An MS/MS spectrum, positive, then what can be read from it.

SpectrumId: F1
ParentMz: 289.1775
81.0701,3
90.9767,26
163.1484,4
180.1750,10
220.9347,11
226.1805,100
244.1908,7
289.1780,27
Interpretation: Best ion formula, uncertain: C14H21N6O+. This spectrum alone may not be enough to confirm it. Much of the strong signal is not assigned to this ion. Retention 443 s.

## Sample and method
Source given for the study: environmental samples
MS platform: Q Exactive
This injection: material: aerosol filter extract
Title: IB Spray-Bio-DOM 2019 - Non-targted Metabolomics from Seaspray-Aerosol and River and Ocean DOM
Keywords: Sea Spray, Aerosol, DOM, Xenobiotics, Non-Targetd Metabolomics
